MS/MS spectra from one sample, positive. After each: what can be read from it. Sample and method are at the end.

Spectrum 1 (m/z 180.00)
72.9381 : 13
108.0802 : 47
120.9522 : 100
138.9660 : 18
Likely inorganic or metal-containing ion. A better scan would help confirm this. (p = 0.78). Retention 7.1 min.

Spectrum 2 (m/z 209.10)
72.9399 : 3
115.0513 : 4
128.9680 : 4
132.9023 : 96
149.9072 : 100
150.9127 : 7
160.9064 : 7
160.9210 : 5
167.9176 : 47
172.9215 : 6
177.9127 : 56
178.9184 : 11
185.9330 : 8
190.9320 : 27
Likely inorganic or metal-containing ion. (p = 0.80) The spectrum may be mixed. Retention 7.1 min.

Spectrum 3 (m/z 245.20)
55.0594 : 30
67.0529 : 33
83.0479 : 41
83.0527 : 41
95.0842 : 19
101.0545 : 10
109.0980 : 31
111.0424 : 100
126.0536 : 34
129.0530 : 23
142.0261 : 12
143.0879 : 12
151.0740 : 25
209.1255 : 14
Likely inorganic or metal-containing ion. A better scan would help confirm this. (p = 0.78). Retention 7.1 min.

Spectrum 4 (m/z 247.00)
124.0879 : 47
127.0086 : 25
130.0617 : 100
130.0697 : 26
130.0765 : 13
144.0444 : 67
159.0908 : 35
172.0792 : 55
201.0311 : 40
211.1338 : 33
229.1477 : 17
Likely inorganic or metal-containing ion. A better scan would help confirm this. (p = 0.78). Retention 7.1 min.

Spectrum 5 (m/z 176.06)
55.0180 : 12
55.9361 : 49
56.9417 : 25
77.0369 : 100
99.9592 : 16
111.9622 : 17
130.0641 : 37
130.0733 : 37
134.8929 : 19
Likely inorganic or metal-containing ion. A better scan would help confirm this. (p = 0.78). Retention 7.1 min.

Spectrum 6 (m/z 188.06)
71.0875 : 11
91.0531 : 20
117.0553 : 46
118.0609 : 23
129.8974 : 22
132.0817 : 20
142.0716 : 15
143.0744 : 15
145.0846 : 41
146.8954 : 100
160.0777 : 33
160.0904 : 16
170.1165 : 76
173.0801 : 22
Likely inorganic or metal-containing ion. A better scan would help confirm this. (p = 0.78). Retention 7.1 min.

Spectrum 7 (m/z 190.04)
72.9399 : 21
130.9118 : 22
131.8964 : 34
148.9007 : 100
Likely inorganic or metal-containing ion. A better scan would help confirm this. (p = 0.78). Retention 7.1 min.

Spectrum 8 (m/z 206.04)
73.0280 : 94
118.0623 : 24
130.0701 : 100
Likely inorganic or metal-containing ion. A better scan would help confirm this. (p = 0.78) The spectrum may be mixed. Retention 7.1 min.

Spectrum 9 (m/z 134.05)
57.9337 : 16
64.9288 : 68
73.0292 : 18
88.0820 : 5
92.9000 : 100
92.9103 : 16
Likely inorganic or metal-containing ion. (p = 0.80). Retention 7.1 min.

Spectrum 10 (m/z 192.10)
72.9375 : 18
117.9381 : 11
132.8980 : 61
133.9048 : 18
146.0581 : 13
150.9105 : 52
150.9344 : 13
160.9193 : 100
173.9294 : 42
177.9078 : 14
Likely inorganic or metal-containing ion. A better scan would help confirm this. (p = 0.78). Retention 7.1 min.

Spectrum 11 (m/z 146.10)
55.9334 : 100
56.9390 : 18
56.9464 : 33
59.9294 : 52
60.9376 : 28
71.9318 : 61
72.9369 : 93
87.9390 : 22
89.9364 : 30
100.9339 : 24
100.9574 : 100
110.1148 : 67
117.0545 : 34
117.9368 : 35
Likely inorganic or metal-containing ion. (p = 0.80). Retention 7.1 min.

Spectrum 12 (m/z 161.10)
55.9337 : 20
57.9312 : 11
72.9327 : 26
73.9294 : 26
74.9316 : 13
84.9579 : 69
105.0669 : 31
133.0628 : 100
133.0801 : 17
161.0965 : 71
Likely inorganic or metal-containing ion. A better scan would help confirm this. (p = 0.78). Retention 7.1 min.

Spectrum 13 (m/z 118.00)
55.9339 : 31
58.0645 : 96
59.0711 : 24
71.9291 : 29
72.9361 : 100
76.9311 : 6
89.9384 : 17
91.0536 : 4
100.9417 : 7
Likely inorganic or metal-containing ion. (p = 0.80). Retention 7.1 min.

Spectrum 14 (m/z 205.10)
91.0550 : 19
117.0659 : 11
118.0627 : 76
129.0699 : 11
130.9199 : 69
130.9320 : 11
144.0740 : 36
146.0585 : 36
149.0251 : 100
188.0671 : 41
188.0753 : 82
Likely inorganic or metal-containing ion. A better scan would help confirm this. (p = 0.78). Retention 7.1 min.

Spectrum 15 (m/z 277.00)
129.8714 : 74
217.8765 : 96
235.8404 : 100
Likely inorganic or metal-containing ion. (p = 0.80). Retention 7.1 min.

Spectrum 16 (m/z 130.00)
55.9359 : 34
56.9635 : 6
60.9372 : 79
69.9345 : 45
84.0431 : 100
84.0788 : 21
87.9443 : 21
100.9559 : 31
Likely inorganic or metal-containing ion. A better scan would help confirm this. (p = 0.78). Retention 7.1 min.

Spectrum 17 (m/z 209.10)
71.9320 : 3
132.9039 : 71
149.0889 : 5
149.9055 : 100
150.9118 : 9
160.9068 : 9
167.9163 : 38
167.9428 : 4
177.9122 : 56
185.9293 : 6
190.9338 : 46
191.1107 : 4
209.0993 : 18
Likely inorganic or metal-containing ion. (p = 0.80). Retention 7.1 min.

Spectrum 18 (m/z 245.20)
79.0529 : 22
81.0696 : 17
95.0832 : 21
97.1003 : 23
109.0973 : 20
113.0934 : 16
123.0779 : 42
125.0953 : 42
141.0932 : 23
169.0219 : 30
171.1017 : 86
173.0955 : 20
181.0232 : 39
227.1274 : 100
Likely inorganic or metal-containing ion. A better scan would help confirm this. (p = 0.78). Retention 7.1 min.

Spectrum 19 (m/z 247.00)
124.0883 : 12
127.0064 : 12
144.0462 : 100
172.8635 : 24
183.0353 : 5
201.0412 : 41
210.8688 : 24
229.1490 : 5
Likely inorganic or metal-containing ion. A better scan would help confirm this. (p = 0.78). Retention 7.1 min.

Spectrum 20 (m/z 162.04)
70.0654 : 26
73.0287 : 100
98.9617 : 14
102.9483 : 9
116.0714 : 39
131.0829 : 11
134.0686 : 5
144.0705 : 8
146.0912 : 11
Small ions: 73.0287 C3H5O2+. No confident formula. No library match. Retention 7.1 min.

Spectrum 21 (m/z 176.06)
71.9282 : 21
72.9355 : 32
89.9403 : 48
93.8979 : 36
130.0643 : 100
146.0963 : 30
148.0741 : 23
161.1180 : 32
Likely inorganic or metal-containing ion. A better scan would help confirm this. (p = 0.78). Retention 7.1 min.

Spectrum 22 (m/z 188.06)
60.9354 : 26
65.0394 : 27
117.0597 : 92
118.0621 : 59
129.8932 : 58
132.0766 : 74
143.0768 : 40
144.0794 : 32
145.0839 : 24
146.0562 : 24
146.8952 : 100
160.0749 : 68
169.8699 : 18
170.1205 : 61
Likely inorganic or metal-containing ion. A better scan would help confirm this. (p = 0.78). Retention 7.1 min.

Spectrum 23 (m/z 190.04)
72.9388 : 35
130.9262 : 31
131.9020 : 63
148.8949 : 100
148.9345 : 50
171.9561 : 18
Likely inorganic or metal-containing ion. A better scan would help confirm this. (p = 0.78). Retention 7.1 min.

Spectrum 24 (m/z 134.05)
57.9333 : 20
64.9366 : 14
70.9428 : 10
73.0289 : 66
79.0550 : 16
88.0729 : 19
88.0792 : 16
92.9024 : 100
Likely inorganic or metal-containing ion. A better scan would help confirm this. (p = 0.78). Retention 7.1 min.

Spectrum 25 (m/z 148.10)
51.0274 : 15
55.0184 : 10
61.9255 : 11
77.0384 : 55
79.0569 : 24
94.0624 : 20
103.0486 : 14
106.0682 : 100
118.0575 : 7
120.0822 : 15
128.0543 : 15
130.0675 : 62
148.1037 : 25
Likely inorganic or metal-containing ion. A better scan would help confirm this. (p = 0.78). Retention 7.1 min.

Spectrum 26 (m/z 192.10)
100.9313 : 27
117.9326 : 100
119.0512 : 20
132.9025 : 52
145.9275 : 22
Likely inorganic or metal-containing ion. A better scan would help confirm this. (p = 0.78). Retention 7.1 min.

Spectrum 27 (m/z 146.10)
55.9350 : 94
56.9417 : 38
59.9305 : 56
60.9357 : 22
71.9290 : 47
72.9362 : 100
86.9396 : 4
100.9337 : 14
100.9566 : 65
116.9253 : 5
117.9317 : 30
Likely inorganic or metal-containing ion. (p = 0.80). Retention 7.1 min.

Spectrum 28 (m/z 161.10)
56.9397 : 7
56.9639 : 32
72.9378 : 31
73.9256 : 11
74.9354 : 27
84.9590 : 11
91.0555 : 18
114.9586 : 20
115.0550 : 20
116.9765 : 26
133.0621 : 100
Likely inorganic or metal-containing ion. A better scan would help confirm this. (p = 0.78). Retention 7.1 min.

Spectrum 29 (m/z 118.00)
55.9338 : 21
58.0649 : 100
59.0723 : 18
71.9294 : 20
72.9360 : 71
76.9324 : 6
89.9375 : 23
Likely inorganic or metal-containing ion. (p = 0.80). Retention 7.1 min.

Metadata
Organism: Mus musculus
Instrument: ABI Sciex 5600 TripleTOF
Study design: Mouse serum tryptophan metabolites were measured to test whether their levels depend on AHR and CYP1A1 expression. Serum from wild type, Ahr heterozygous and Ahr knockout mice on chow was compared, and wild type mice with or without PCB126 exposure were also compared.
Run details: treatment: none (chow diet); genotype: Ahr knockout (Ahr-/-); material: serum; chromatography: Reversed phase; ACQUITY UPLC BEH C18 (100 x 2.1mm,1.7um)
Dataset: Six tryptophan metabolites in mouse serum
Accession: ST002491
